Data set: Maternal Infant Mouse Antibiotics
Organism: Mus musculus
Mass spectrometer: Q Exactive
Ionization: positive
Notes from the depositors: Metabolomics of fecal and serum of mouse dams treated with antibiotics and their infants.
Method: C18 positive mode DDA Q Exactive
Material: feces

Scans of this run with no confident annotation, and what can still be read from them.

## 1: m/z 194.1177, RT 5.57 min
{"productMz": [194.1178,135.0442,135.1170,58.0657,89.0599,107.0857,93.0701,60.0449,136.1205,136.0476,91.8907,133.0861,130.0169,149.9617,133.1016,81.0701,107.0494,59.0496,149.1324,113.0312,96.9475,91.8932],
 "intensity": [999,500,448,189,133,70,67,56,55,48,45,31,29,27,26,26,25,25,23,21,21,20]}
Best ion formula, uncertain: C11H16NO2+. Estimated probability 0.80.
Possible structures (probability): 0.30 (3-carboxyphenyl)methyl-trimethylazanium, C[N+](C)(C)Cc1cccc(C(=O)O)c1 as [M]+; 0.17 (4-carboxyphenyl)methyl-trimethylazanium, C[N+](C)(C)Cc1ccc(C(=O)O)cc1 as [M]+; 0.07 1,3-Benzodioxolylbutanamine, CCC(N)Cc1ccc2c(c1)OCO2 as [M+H]+; 0.46 something else
Peaks: 58.0657 C3H8N+; 59.0496 C3H7O+; 60.0449 C2H6NO+; 81.0701 C6H9+; 93.0701 C7H9+; 107.0494 C7H7O+; 107.0857 C8H11+; 133.1016 C10H13+; 135.0442 C8H7O2+; 135.1170 C10H15+; 194.1178 precursor

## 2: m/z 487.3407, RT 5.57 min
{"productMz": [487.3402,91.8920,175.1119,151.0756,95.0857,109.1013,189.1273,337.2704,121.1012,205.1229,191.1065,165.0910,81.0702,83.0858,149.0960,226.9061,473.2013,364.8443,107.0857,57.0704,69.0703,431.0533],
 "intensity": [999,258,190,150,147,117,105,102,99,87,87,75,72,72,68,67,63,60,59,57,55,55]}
Best ion formula, uncertain: C28H48NaO5+. This scan alone may not settle the call. Estimated probability 0.71.
Peaks: 57.0704 C4H9+; 69.0703 C5H9+; 81.0702 C6H9+; 83.0858 C6H11+; 95.0857 C7H11+; 107.0857 C8H11+; 109.1013 C8H13+; 121.1012 C9H13+; 149.0960 C10H13O+; 151.0756 C9H11O2+; 165.0910 C10H13O2+; 175.1119 C12H15O+; 189.1273 C13H17O+; 191.1065 C12H15O2+; 205.1229 C13H17O2+; 487.3402 precursor

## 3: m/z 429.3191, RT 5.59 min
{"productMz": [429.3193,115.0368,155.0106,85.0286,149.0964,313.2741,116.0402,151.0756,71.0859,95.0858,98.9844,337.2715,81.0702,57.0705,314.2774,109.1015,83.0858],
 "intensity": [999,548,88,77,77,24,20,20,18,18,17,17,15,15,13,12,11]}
C22H46NaO6+; most likely C22H46O6 as [M+Na]+. No structure assigned. Estimated probability 0.71.
Peaks: 85.0286 C4H5O2+; 115.0368 C3H8NaO3+; 149.0964 C10H13O+; 313.2741 C19H37O3+; 429.3193 precursor

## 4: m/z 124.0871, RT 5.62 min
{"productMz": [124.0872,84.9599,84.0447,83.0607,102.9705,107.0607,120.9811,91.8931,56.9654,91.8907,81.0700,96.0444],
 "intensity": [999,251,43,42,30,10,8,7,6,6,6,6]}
Best ion formula, uncertain: C6H10N3+. This spectrum alone may not be enough to confirm it.

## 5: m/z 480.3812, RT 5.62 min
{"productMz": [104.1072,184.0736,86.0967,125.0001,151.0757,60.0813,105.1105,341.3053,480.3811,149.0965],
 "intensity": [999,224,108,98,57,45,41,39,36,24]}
[M+H]+ of C25H54NO5P; a weak lead is 2-hydroxyicosyl 2-(trimethylazaniumyl)ethyl phosphate, CCCCCCCCCCCCCCCCCCC(O)COP(=O)([O-])OCC[N+](C)(C)C or something close to it. Estimated probability 0.51.
Possible structures (probability): 0.38 2-hydroxyicosyl 2-(trimethylazaniumyl)ethyl phosphate, CCCCCCCCCCCCCCCCCCC(O)COP(=O)([O-])OCC[N+](C)(C)C as [M+H]+; 0.06 CCCCCCCCCCCCCCCCOCC(CP(=O)(O)OCC[N+](C)(C)C)OC as [M+H]+; 0.05 CCCCCCCCCCCCCCCCCC(CO)COP(=O)(O)OCC[N+](C)(C)C as [M+H]+; 0.03 CC(C)CCCCCCCCCCCCCCC(CO)COP(=O)(O)OCC[N+](C)(C)C as [M+H]+; 0.03 CCCCCCCCCCCCCCCCCC(COP(=O)([O-])OCC[N+](C)(C)C)OC as [M+H]+ (in silico); 0.45 something else
Peaks: 60.0813 C3H10N+; 86.0967 C5H12N+; 104.1072 C5H14NO+; 125.0001 C2H6O4P+; 151.0757 C9H11O2+; 184.0736 C5H15NO4P+; 480.3811 precursor

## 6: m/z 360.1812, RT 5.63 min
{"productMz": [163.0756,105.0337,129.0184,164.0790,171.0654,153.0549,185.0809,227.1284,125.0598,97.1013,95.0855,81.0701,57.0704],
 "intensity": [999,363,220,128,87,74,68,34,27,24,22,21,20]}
Tentatively Di(propylene glycol) dibenzoate, CC(COCC(C)OC(=O)c1ccccc1)OC(=O)c1ccccc1 (C20H22O5, [M+NH4]+). Class: Benzene and substituted derivatives. Estimated probability 0.60.
Possible structures for C20H22O5 [M+NH4]+ (probability): 0.60 Di(propylene glycol) dibenzoate, CC(COCC(C)OC(=O)c1ccccc1)OC(=O)c1ccccc1; 0.14 2-(2-benzoyloxypropoxy)propyl benzoate, CC(COC(=O)c1ccccc1)OCC(C)OC(=O)c1ccccc1; 0.06 2-(1-benzoyloxypropan-2-yloxy)propyl benzoate, CC(COC(=O)c1ccccc1)OC(C)COC(=O)c1ccccc1; 0.04 3-(3-benzoyloxypropoxy)propyl benzoate, O=C(OCCCOCCCOC(=O)c1ccccc1)c1ccccc1; 0.16 something else
Peaks: 105.0337 C7H5O+; 129.0184 C5H5O4+; 153.0549 C8H9O3+; 163.0756 C10H11O2+; 171.0654 C8H11O4+; 185.0809 C9H13O4+

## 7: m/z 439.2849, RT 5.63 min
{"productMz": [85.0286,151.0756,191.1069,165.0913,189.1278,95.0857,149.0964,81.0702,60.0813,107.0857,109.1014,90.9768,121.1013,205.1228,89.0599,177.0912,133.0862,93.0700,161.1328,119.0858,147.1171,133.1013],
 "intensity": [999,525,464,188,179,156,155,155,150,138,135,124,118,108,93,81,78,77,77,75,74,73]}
C28H39O4+; most likely C28H38O4 as [M+H]+. No structure assigned. Estimated probability 0.71.
Peaks: 81.0702 C6H9+; 85.0286 C4H5O2+; 93.0700 C7H9+; 95.0857 C7H11+; 107.0857 C8H11+; 109.1014 C8H13+; 119.0858 C9H11+; 121.1013 C9H13+; 133.1013 C10H13+; 147.1171 C11H15+; 149.0964 C10H13O+; 151.0756 C9H11O2+; 161.1328 C12H17+; 165.0913 C10H13O2+; 177.0912 C11H13O2+; 189.1278 C13H17O+; 191.1069 C12H15O2+; 205.1228 C13H17O2+

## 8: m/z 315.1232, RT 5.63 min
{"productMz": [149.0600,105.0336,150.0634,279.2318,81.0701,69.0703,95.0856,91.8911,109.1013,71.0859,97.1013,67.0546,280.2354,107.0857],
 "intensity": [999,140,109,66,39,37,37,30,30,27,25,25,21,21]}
Likely Diethylene glycol dibenzoate, O=C(OCCOCCOC(=O)c1ccccc1)c1ccccc1 (C18H18O5, [M+H]+). Estimated probability 0.81.
Possible structures for C18H18O5 [M+H]+ (probability): 0.81 Diethylene glycol dibenzoate, O=C(OCCOCCOC(=O)c1ccccc1)c1ccccc1; 0.19 something else
Peaks: 105.0336 C7H5O+ benzoyl; 149.0600 C9H9O2+

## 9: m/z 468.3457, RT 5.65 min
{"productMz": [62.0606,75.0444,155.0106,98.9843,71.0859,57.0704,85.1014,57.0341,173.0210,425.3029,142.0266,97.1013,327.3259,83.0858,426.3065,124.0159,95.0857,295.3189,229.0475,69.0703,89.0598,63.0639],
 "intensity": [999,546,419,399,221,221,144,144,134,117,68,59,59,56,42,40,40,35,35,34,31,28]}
Probably LPE O-18:0, C23H50NO6P, as [M+H]+. Estimated probability 0.70.
Peaks: 57.0341 C3H5O+; 57.0704 C4H9+; 62.0606 C2H8NO+; 71.0859 C5H11+; 75.0444 C3H7O2+; 83.0858 C6H11+; 85.1014 C6H13+; 97.1013 C7H13+; 98.9843 H4O4P+; 124.0159 C2H7NO3P+; 142.0266 C2H9NO4P+; 155.0106 C3H8O5P+; 173.0210 C3H10O6P+; 327.3259 C21H43O2+; 425.3029 C21H46O6P+

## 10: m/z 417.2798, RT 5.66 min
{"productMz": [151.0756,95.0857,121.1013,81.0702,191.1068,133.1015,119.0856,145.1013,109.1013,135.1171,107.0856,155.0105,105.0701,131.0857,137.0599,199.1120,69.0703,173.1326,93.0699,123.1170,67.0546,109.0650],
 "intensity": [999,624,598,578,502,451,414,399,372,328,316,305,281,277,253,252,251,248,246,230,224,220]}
Best ion formula, uncertain: C29H37O2+. This scan alone may not settle the call. Estimated probability 0.70.
Peaks: 67.0546 C5H7+; 69.0703 C5H9+; 81.0702 C6H9+; 93.0699 C7H9+; 95.0857 C7H11+; 105.0701 C8H9+; 107.0856 C8H11+; 109.0650 C7H9O+; 109.1013 C8H13+; 119.0856 C9H11+; 121.1013 C9H13+; 123.1170 C9H15+; 131.0857 C10H11+; 133.1015 C10H13+; 135.1171 C10H15+; 137.0599 C8H9O2+; 145.1013 C11H13+; 151.0756 C9H11O2+; 173.1326 C13H17+; 191.1068 C12H15O2+; 199.1120 C14H15O+

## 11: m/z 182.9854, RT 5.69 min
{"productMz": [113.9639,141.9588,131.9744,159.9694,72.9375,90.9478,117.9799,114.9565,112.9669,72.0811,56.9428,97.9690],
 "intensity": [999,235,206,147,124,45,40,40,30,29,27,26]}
Reads as inorganic or metal-containing ion. Estimated probability 0.80.

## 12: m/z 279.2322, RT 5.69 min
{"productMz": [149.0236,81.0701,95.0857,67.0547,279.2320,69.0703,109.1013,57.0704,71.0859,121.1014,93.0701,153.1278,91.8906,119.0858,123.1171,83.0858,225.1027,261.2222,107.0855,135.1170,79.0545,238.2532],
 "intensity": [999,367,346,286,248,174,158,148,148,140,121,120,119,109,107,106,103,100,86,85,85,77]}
Ion formula C18H31O2+; adduct and structure open. Class: Fatty Acyls. Possibly formed in the source. Estimated probability 1.00.
Peaks: 57.0704 C4H9+; 67.0547 C5H7+; 69.0703 C5H9+; 71.0859 C5H11+; 79.0545 C6H7+; 81.0701 C6H9+; 83.0858 C6H11+; 93.0701 C7H9+; 95.0857 C7H11+; 107.0855 C8H11+; 109.1013 C8H13+; 119.0858 C9H11+; 121.1014 C9H13+; 123.1171 C9H15+; 135.1170 C10H15+; 153.1278 C10H17O+; 261.2222 C18H29O+; 279.2320 precursor

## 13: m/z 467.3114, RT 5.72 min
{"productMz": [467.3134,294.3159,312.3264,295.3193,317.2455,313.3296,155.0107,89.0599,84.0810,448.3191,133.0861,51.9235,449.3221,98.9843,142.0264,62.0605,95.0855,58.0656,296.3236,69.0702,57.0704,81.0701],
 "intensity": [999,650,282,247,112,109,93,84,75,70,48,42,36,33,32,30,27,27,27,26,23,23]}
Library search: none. No confident formula. Low-mass fragments fit 133.0861 C6H13O3+, 89.0599 C4H9O2+, 84.0810 C5H10N+.

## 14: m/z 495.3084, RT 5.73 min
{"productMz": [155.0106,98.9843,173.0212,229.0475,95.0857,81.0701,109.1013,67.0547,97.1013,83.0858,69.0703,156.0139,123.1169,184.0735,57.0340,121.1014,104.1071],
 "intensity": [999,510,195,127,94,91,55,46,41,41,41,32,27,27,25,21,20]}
C24H48O8P+; most likely C24H47O8P as [M+H]+. No structure assigned. Class: Glycerophospholipids. Estimated probability 0.99.
Peaks: 67.0547 C5H7+; 69.0703 C5H9+; 81.0701 C6H9+; 83.0858 C6H11+; 95.0857 C7H11+; 97.1013 C7H13+; 98.9843 H4O4P+; 109.1013 C8H13+; 155.0106 C3H8O5P+; 173.0212 C3H10O6P+; 229.0475 C6H14O7P+

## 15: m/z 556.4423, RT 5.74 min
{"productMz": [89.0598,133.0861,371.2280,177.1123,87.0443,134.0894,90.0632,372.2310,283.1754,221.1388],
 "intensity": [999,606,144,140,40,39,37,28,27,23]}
Likely Octaethylene glycol monododecyl ether, CCCCCCCCCCCCOCCOCCOCCOCCOCCOCCOCCOCCO or a close isomer (C28H58O9, [M+NH4]+). Class: Organooxygen compounds. Estimated probability 0.74.
Possible structures for C28H58O9 [M+NH4]+ (probability): 0.74 Octaethylene glycol monododecyl ether, CCCCCCCCCCCCOCCOCCOCCOCCOCCOCCOCCOCCO; 0.26 something else
Peaks: 87.0443 C4H7O2+; 89.0598 C4H9O2+; 133.0861 C6H13O3+; 177.1123 C8H17O4+; 371.2280 C16H35O9+

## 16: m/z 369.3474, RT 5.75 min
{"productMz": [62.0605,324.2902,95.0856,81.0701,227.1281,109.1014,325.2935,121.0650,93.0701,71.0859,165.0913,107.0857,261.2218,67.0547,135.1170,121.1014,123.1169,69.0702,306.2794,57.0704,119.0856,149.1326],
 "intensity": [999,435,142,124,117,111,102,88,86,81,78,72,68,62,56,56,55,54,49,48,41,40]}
Best ion formula, uncertain: C22H45N2O2+. Estimated probability 0.58.
Peaks: 57.0704 C4H9+; 62.0605 C2H8NO+; 67.0547 C5H7+; 69.0702 C5H9+; 71.0859 C5H11+; 81.0701 C6H9+; 93.0701 C7H9+; 95.0856 C7H11+; 107.0857 C8H11+; 109.1014 C8H13+; 119.0856 C9H11+; 121.0650 C8H9O+; 121.1014 C9H13+; 123.1169 C9H15+; 135.1170 C10H15+; 149.1326 C11H17+; 165.0913 C10H13O2+; 306.2794 C20H36NO+; 324.2902 C20H38NO2+

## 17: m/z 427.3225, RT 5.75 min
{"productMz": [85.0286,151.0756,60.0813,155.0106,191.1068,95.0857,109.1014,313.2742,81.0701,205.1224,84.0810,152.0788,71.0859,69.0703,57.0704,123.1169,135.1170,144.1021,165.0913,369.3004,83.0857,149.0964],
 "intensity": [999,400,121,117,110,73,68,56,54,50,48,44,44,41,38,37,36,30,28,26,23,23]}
C28H43O3+; most likely C28H42O3 as [M+H]+. No structure assigned. Class: Prenol lipids. Estimated probability 0.79.
Peaks: 69.0703 C5H9+; 71.0859 C5H11+; 81.0701 C6H9+; 85.0286 C4H5O2+; 95.0857 C7H11+; 109.1014 C8H13+; 151.0756 C9H11O2+; 191.1068 C12H15O2+; 205.1224 C13H17O2+; 313.2742 C19H37O3+

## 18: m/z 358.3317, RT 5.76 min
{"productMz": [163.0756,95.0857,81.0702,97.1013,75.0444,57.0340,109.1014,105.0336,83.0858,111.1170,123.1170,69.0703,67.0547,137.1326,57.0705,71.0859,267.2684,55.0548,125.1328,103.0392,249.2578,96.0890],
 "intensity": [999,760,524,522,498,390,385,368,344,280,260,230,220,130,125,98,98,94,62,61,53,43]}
C21H44NO3+; most likely C21H40O3 as [M+NH4]+. No structure assigned. Estimated probability 0.89.
Peaks: 55.0548 C4H7+; 57.0340 C3H5O+; 57.0705 C4H9+; 67.0547 C5H7+; 69.0703 C5H9+; 71.0859 C5H11+; 75.0444 C3H7O2+; 81.0702 C6H9+; 83.0858 C6H11+; 95.0857 C7H11+; 97.1013 C7H13+; 103.0392 C4H7O3+; 109.1014 C8H13+; 111.1170 C8H15+; 123.1170 C9H15+; 125.1328 C9H17+; 137.1326 C10H17+; 249.2578 C18H33+; 267.2684 C18H35O+

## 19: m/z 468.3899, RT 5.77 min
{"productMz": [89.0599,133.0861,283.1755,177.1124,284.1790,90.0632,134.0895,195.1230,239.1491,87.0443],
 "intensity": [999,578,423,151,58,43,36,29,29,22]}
C24H54NO7+; most likely C24H50O7 as [M+NH4]+. No structure assigned. Class: Organooxygen compounds. Estimated probability 0.89.
Possible structures for C24H50O7 [M+NH4]+ (probability): 0.15 Hexaethylene glycol monododecyl ether, CCCCCCCCCCCCOCCOCCOCCOCCOCCOCCO; 0.05 CCCCCCCCCCC(C)OCCOCCOCCOCCOCCOCCO (in silico); 0.04 CCCCCCCC(CCCC)OCCOCCOCCOCCOCCOCCO; 0.76 something else
Peaks: 283.1755 C12H27O7+

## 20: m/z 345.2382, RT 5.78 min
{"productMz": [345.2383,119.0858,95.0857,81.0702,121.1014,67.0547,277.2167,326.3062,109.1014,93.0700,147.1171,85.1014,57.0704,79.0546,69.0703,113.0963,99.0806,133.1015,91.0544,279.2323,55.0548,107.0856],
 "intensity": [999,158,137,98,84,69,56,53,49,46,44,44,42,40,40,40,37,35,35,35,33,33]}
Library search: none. Tentative formulas, best first: C17H33N2O5+ 0.16. Low-mass fragments fit 147.1171 C11H15+, 133.1015 C10H13+, 121.1014 C9H13+, 119.0858 C9H11+, 113.0963 C7H13O+, 109.1014 C8H13+, 107.0856 C8H11+, 99.0806 C6H11O+, 95.0857 C7H11+, 93.0700 C7H9+, 91.0544 C7H7+, 85.1014 C6H13+, 81.0702 C6H9+, 79.0546 C6H7+, 69.0703 C5H9+, 67.0547 C5H7+, 57.0704 C4H9+, 55.0548 C4H7+.

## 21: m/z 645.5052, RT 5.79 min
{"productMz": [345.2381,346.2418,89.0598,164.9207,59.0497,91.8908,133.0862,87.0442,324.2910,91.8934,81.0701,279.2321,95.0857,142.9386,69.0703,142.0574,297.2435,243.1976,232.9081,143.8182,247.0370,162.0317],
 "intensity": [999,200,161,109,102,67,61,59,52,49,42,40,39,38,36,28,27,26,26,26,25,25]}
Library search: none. Tentative formulas, best first: C35H69N2O8+ 0.51. If C35H69N2O8+: main product ions: 345.2381 C17H33N2O5+, 324.2910 C20H38NO2+, 279.2321 C18H31O2+, 87.0442 C4H7O2+, 81.0701 C6H9+, 59.0497 C3H7O+.

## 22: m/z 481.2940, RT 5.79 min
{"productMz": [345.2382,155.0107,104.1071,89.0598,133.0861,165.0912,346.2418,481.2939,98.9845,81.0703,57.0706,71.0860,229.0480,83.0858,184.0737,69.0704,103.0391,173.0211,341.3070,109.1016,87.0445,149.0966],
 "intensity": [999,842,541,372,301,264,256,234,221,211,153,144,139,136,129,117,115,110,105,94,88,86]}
Best ion formula, uncertain: C23H46O8P+. This spectrum alone may not be enough to confirm it. Estimated probability 0.53.
Peaks: 57.0706 C4H9+; 69.0704 C5H9+; 71.0860 C5H11+; 81.0703 C6H9+; 83.0858 C6H11+; 87.0445 C4H7O2+; 89.0598 C4H9O2+; 98.9845 H4O4P+; 103.0391 C4H7O3+; 109.1016 C8H13+; 133.0861 C6H13O3+; 149.0966 C10H13O+; 155.0107 C3H8O5P+; 165.0912 C10H13O2+; 173.0211 C3H10O6P+; 184.0737 C9H12O4+•; 229.0480 C6H14O7P+; 481.2939 precursor
